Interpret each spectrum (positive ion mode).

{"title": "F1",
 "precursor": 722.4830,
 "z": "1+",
 "ms2": [[57.0704,41,"C4H9+"],[67.0546,22,"C5H7+"],[71.0858,32,"C5H11+"],[81.0700,54,"C6H9+"],[83.0856,23,"C6H11+"],[95.0856,55,"C7H11+"],[107.0854,22,"C8H11+"],[109.1010,22,"C8H13+"],[119.0856,32,"C9H11+"],[143.0856,27,"C11H11+"],[145.1008,26],[157.1011,40,"C12H13+"],[159.0803,28,"C11H11O+"],[159.1168,28],[161.0967,22,"C11H13O+"],[171.0813,28,"C12H11O+"],[173.0959,46,"C12H13O+"],[175.1115,59,"C12H15O+"],[181.1009,25,"C14H13+"],[183.1163,22,"C14H15+"],[185.0961,39,"C13H13O+"],[187.1125,22,"C13H15O+"],[195.1171,37,"C15H15+"],[199.1118,25,"C14H15O+"],[203.1065,40,"C13H15O2+"],[213.1271,36,"C15H17O+"],[223.1126,39,"C16H15O+"],[237.1639,22,"C18H21+"],[241.1226,38,"C16H17O2+"],[247.1479,21,"C19H19+"],[265.1587,59,"C19H21O+"],[283.1696,53,"C19H23O2+"],[293.1531,43,"C20H21O2+"],[311.1639,100,"C20H23O3+"],[329.1744,40,"C20H25O4+"],[347.1855,32,"C20H27O5+"]]}
Assignment: C40H68NO10+; most likely C40H64O10 as [M+NH4]+. No structure assigned. This ion alone may not settle the call. Confidence 0.90. RT 8.0 min.

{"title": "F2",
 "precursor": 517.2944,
 "ms2": [[69.0703,15,"C5H9+"],[70.9874,6],[81.0702,14,"C6H9+"],[93.0700,15,"C7H9+"],[95.0856,25,"C7H11+"],[105.0336,100,"C7H5O+"],[106.8463,6],[107.0856,12,"C8H11+"],[109.1008,16,"C8H13+"],[123.1171,12,"C9H15+"],[137.1321,9,"C10H17+"],[159.1015,6,"C8H15O3+"],[207.0291,11,"C10H7O5+"],[225.9701,7],[231.0657,14,"C13H11O4+"],[267.0660,26,"C16H11O4+"],[269.0435,9,"C15H9O5+"],[271.1389,8],[271.1691,9,"C18H23O2+"],[309.1109,40],[313.1057,13],[325.1071,40,"C19H17O5+"],[363.1567,10],[381.1710,12],[393.1701,38,"C24H25O5+"],[409.7224,7],[431.2202,7],[449.2321,23,"C28H33O5+ (C5H8 lost)"],[517.3021,46]]}
Assignment: C33H41O5+; most likely C33H40O5 as [M+H]+. No structure assigned. Confidence 0.81. RT 8.1 min.

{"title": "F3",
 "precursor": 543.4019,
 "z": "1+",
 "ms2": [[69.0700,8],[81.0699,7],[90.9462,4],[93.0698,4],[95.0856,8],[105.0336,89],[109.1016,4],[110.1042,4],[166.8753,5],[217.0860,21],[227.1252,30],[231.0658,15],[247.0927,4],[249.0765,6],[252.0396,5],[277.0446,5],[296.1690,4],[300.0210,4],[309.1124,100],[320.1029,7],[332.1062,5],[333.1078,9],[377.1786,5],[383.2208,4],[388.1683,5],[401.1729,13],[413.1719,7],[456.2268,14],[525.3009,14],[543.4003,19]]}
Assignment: Low-mass fragments fit 95.0856 C7H11+, 81.0699 C6H9+, 69.0700 C5H9+. No confident formula. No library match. RT 8.1 min.

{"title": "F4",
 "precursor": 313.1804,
 "ms2": [[67.0547,11,"C5H7+"],[79.0545,12,"C6H7+"],[81.0701,27,"C6H9+"],[93.0701,19,"C7H9+"],[95.0856,34,"C7H11+"],[99.0805,13,"C6H11O+"],[105.0700,18,"C8H9+"],[107.0490,14,"C7H7O+"],[107.0856,39,"C8H11+"],[109.1014,27,"C8H13+"],[119.0857,18,"C9H11+"],[121.1012,20],[131.0858,14,"C10H11+"],[133.1012,19],[135.1170,16],[143.0858,12,"C11H11+"],[145.1012,22],[147.1171,13,"C11H15+"],[157.1013,19,"C12H13+"],[159.0809,10,"C11H11O+"],[159.1171,24],[161.1326,14,"C12H17+"],[169.1015,14,"C13H13+"],[173.1326,16,"C13H17+"],[183.1170,10,"C14H15+"],[185.1330,12,"C14H17+"],[187.1486,12,"C14H19+"],[197.1329,16,"C15H17+"],[199.1485,14,"C15H19+"],[211.1129,11],[225.1283,12,"C16H17O+ (C4H8O2 lost)"],[239.1793,15,"C18H23+ (C2H2O3 lost)"],[267.1746,23,"C19H23O+ (CH2O2 lost)"],[295.1694,25,"C20H23O2+ (H2O lost)"],[295.2417,41],[313.1796,100,"C20H25O3+ precursor"]]}
Assignment: Composition C20H25O3+; not identified further. Confidence 1.00. RT 8.2 min.

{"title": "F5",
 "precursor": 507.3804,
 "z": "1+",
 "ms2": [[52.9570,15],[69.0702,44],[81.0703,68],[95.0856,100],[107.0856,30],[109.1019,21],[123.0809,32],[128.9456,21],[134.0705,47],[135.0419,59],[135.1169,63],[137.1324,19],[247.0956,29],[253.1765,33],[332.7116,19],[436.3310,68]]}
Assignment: Low-mass fragments fit 137.1324 C10H17+, 123.0809 C8H11O+, 107.0856 C8H11+, 95.0856 C7H11+, 81.0703 C6H9+, 69.0702 C5H9+. No confident formula. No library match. RT 8.2 min.

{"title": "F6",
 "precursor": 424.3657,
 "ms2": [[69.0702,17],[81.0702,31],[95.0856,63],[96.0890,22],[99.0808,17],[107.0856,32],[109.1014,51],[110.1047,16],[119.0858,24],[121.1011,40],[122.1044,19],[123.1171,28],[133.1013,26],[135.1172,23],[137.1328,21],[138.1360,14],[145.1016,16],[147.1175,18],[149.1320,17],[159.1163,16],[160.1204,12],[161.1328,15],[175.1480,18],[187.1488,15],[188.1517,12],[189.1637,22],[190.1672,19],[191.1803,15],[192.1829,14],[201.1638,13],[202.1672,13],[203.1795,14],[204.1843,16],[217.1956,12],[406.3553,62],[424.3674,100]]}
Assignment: Mass differences fit H2O to 406.3553. Low-mass fragments fit 161.1328 C12H17+, 149.1320 C11H17+, 137.1328 C10H17+, 123.1171 C9H15+, 119.0858 C9H11+, 109.1014 C8H13+, 107.0856 C8H11+, 99.0808 C6H11O+, 95.0856 C7H11+, 81.0702 C6H9+, 69.0702 C5H9+. No confident formula. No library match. RT 8.2 min.

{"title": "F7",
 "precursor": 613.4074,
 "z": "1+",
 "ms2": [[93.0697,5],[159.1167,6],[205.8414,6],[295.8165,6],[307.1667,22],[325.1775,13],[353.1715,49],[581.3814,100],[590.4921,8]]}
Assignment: Mass differences fit CH4O to 581.3814. Candidate ion formulas, none certain: C30H62O10P+ (score 0.55, explains 80%); C35H58NaO7+ (score 0.22, explains 80%). Top candidate: [M+H]+ of C30H61O10P. If C30H62O10P+: fragment formulas: 581.3814 C29H58O9P+, 353.1715 C15H30O7P+, 325.1775 C14H30O6P+, 307.1667 C14H28O5P+, 93.0697 C7H9+. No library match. RT 8.3 min.

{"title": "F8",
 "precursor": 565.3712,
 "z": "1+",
 "ms2": [[56.9541,1],[104.8521,1],[181.0832,3,"C8H14NaO3+"],[265.1781,3,"C14H26NaO3+"],[323.1831,74,"C16H28NaO5+"],[324.9900,1],[407.2243,3],[407.2767,20,"C22H40NaO5+"],[459.0836,2],[565.3716,100,"C30H54NaO8+ precursor"]]}
Assignment: C30H54NaO8+; most likely C30H54O8 as [M+Na]+. No structure assigned. Confidence 0.85. RT 8.3 min.

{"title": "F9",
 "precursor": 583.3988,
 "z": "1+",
 "ms2": [[81.0701,30,"C6H9+"],[93.0702,23,"C7H9+"],[95.0855,44,"C7H11+"],[105.0700,22,"C8H9+"],[107.0856,28,"C8H11+"],[119.0854,33,"C9H11+"],[129.0699,20,"C10H9+"],[131.0855,29,"C10H11+"],[133.1011,22],[141.0698,28,"C11H9+"],[143.0855,41,"C11H11+"],[145.1013,40],[155.0857,36,"C12H11+"],[157.1015,50,"C12H13+"],[159.1171,42],[169.1012,48,"C13H13+"],[173.0962,21,"C12H13O+"],[179.0856,38,"C14H11+"],[181.1014,22,"C14H13+"],[183.1172,28,"C14H15+"],[185.0963,20,"C13H13O+"],[187.1115,20,"C13H15O+"],[193.1008,37,"C15H13+"],[195.1168,27,"C15H15+"],[197.0970,26,"C14H13O+"],[197.1326,47,"C15H17+"],[207.1168,58,"C16H15+"],[211.1116,29,"C15H15O+"],[225.1271,28,"C16H17O+"],[239.1798,29,"C18H23+"],[249.1640,38,"C19H21+"],[267.1748,57,"C19H23O+"],[277.1581,29,"C20H21O+"],[285.1852,25,"C19H25O2+"],[295.1693,100,"C20H23O2+"],[313.1785,52]]}
Assignment: Best ion formula, uncertain: C36H55O6+. Confidence 0.82. RT 8.3 min.

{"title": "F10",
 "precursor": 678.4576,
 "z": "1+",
 "ms2": [[81.0702,74,"C6H9+"],[93.0700,26,"C7H9+"],[95.0856,62,"C7H11+"],[105.0699,38,"C8H9+"],[107.0492,29,"C7H7O+"],[107.0858,37,"C8H11+"],[109.0646,29,"C7H9O+"],[109.1011,31,"C8H13+"],[119.0855,44,"C9H11+"],[131.0856,29,"C10H11+"],[133.1014,32],[143.0855,31,"C11H11+"],[145.1011,53],[157.1010,38,"C12H13+"],[159.0808,45,"C11H11O+"],[159.1171,48],[169.1014,41,"C13H13+"],[171.0804,33,"C12H11O+"],[171.1169,30,"C13H15+"],[173.0962,52,"C12H13O+"],[183.1166,41,"C14H15+"],[185.0964,32,"C13H13O+"],[187.1118,46,"C13H15O+"],[197.0959,30,"C14H13O+"],[197.1325,37,"C15H17+"],[207.1165,26,"C16H15+"],[211.1116,44,"C15H15O+"],[215.1068,30,"C14H15O2+"],[225.1275,53,"C16H17O+"],[225.1636,27,"C17H21+"],[243.1380,57,"C16H19O2+"],[249.1641,34,"C19H21+"],[267.1743,86,"C19H23O+"],[285.1855,38,"C19H25O2+"],[295.1696,100,"C20H23O2+"],[313.1800,87,"C20H25O3+"]]}
Assignment: Best ion formula, uncertain: C38H64NO9+. Confidence 0.64. RT 8.3 min.

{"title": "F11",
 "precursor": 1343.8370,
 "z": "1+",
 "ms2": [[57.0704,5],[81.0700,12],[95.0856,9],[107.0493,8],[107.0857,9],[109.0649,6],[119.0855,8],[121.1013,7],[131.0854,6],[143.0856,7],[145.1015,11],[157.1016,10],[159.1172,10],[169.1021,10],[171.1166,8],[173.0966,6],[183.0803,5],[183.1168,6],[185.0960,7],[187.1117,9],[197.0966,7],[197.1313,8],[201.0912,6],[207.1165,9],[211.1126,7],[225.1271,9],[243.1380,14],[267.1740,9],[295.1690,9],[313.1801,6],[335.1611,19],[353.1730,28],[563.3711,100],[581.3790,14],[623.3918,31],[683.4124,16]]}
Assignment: Low-mass fragments fit 171.1166 C13H15+, 157.1016 C12H13+, 143.0856 C11H11+, 131.0854 C10H11+, 119.0855 C9H11+, 109.0649 C7H9O+, 107.0857 C8H11+, 107.0493 C7H7O+, 95.0856 C7H11+, 81.0700 C6H9+, 57.0704 C4H9+. No confident formula. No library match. RT 8.4 min.

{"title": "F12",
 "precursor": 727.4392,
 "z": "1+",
 "ms2": [[67.0546,4],[69.0702,3],[71.0858,3],[81.0702,6,"C6H9+"],[93.0699,5,"C7H9+"],[95.0854,5,"C7H11+"],[105.0700,4,"C8H9+"],[107.0491,4,"C7H7O+"],[131.0856,6,"C10H11+"],[143.0856,8,"C11H11+"],[145.1008,6],[157.1014,13,"C12H13+"],[159.0806,4,"C11H11O+"],[159.1168,4],[167.0857,5,"C13H11+"],[169.1010,4,"C13H13+"],[171.0803,6,"C12H11O+"],[173.0961,5,"C12H13O+"],[175.1118,5,"C12H15O+"],[179.0854,3],[181.1015,7,"C14H13+"],[183.0796,4],[185.0961,8,"C13H13O+"],[187.1120,3],[193.1015,4],[195.1169,10,"C15H15+"],[197.0961,4],[209.0960,4],[223.1118,4,"C16H15O+"],[225.0897,4],[311.1632,3],[351.1566,32,"C20H24NaO4+"],[369.1645,6,"C29H21+"],[607.3964,100,"C36H56NaO6+"],[625.4073,9,"C36H58NaO7+"],[667.4188,15,"C38H60NaO8+ (C2H4O2 lost)"]]}
Assignment: Tentatively C=CC(=CCC1(C)C(C)C(O)C(OC(=O)CCCCCCCCCCCCCCC)C23C(=CC(O)CC12)C(OC(C)=O)OC3OC(C)=O)CO or a related isomer (C40H64O10, [M+Na]+). Confidence 0.50. RT 8.4 min.
Possible structures for C40H64O10 [M+Na]+ (probability): C=CC(=CCC1(C)C(C)C(O)C(OC(=O)CCCCCCCCCCCCCCC)C23C(=CC(O)CC12)C(OC(C)=O)OC3OC(C)=O)CO, p=17%; C=CC(=CCC1(C)C(C)C(OC(=O)CCCCCCCCCCCCCCC)C(O)C23C(=CC(O)CC12)C(OC(C)=O)OC3OC(C)=O)CO, p=16%; none of these, p=67%

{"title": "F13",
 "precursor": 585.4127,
 "ms2": [[79.0544,22,"C6H7+"],[81.0701,48,"C6H9+"],[93.0700,26,"C7H9+"],[95.0856,39,"C7H11+"],[105.0699,24,"C8H9+"],[107.0856,27,"C8H11+"],[109.0649,23,"C7H9O+"],[119.0855,29,"C9H11+"],[131.0856,27,"C10H11+"],[143.0857,43,"C11H11+"],[145.1010,32],[155.0855,26,"C12H11+"],[157.1013,100,"C12H13+"],[159.0805,30,"C11H11O+"],[159.1171,24],[161.0963,27,"C11H13O+"],[167.0855,24,"C13H11+"],[169.1013,28,"C13H13+"],[171.0806,38,"C12H11O+"],[173.0963,43,"C12H13O+"],[175.1118,47,"C12H15O+"],[181.1012,39,"C14H13+"],[185.0962,73,"C13H13O+"],[193.1013,22,"C15H13+"],[195.1168,58,"C15H15+"],[197.0961,30,"C14H13O+"],[203.1064,29,"C13H15O2+"],[207.1169,23,"C16H15+"],[209.0963,27,"C15H13O+"],[223.1121,44,"C16H15O+"],[241.1224,23,"C16H17O2+"],[247.1489,23,"C19H19+"],[265.1588,32,"C19H21O+"],[283.1692,28,"C19H23O2+"],[293.1536,29,"C20H21O2+"],[311.1643,42,"C20H23O3+"]]}
Assignment: Best ion formula, uncertain: C36H57O6+. This ion alone may not settle the call. Confidence 0.71. RT 8.4 min.

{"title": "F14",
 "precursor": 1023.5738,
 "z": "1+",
 "ms2": [[91.8647,4],[126.8554,3],[315.0635,7,"C18H12NaO4+"],[330.0862,14,"C19H15NaO4+•"],[331.0549,6],[331.0942,100,"C19H16NaO4+"],[439.1877,52,"C27H28NaO4+"],[454.2112,75,"C28H31NaO4+•"],[455.2188,16,"C28H32NaO4+"],[506.2381,3],[523.2817,58],[681.1215,3],[692.1704,4]]}
Assignment: C66H80NaO8+; most likely C33H40O4 as [2M+Na]+. No structure assigned. This ion alone may not settle the call. Confidence 0.89. RT 8.6 min.

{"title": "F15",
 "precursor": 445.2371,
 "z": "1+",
 "ms2": [[95.0493,2],[105.0336,100,"C7H5O+"],[109.1011,1],[121.1013,2],[175.0396,1],[175.0755,2],[217.0862,16,"C13H13O3+"],[321.1120,2],[377.1754,2],[445.2375,10,"C29H33O4+ precursor"]]}
Assignment: Best ion formula, uncertain: C29H33O4+. Confidence 0.73. RT 8.6 min.

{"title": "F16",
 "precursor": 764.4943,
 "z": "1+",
 "ms2": [[57.0704,26,"C4H9+"],[71.0859,21,"C5H11+"],[81.0701,37,"C6H9+"],[85.1014,15,"C6H13+"],[95.0856,35,"C7H11+"],[107.0491,15,"C7H7O+"],[107.0854,15,"C8H11+"],[109.1012,19,"C8H13+"],[119.0857,24,"C9H11+"],[143.0855,22,"C11H11+"],[145.1012,22],[157.1013,31,"C12H13+"],[159.0806,17,"C11H11O+"],[159.1170,21],[161.0963,20,"C11H13O+"],[169.1008,16,"C13H13+"],[171.0806,17,"C12H11O+"],[173.0964,24,"C12H13O+"],[175.1120,18,"C12H15O+"],[181.1012,23,"C14H13+"],[185.0962,36,"C13H13O+"],[195.1167,36,"C15H15+"],[197.0956,16,"C14H13O+"],[203.1064,19,"C13H15O2+"],[209.0963,16,"C15H13O+"],[211.1117,16,"C15H15O+"],[213.1276,22,"C15H17O+"],[223.1123,30,"C16H15O+"],[223.1472,16,"C17H19+"],[237.1641,20,"C18H21+"],[241.1222,29,"C16H17O2+"],[265.1588,48,"C19H21O+"],[283.1692,52,"C19H23O2+"],[293.1533,38,"C20H21O2+"],[311.1642,100,"C20H23O3+"],[329.1749,18,"C20H25O4+"]]}
Assignment: C42H70NO11+; most likely C42H66O11 as [M+NH4]+. No structure assigned. Confidence 0.73. RT 8.6 min.

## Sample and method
Source given for the study: environmental samples
MS platform: Q Exactive
Preparation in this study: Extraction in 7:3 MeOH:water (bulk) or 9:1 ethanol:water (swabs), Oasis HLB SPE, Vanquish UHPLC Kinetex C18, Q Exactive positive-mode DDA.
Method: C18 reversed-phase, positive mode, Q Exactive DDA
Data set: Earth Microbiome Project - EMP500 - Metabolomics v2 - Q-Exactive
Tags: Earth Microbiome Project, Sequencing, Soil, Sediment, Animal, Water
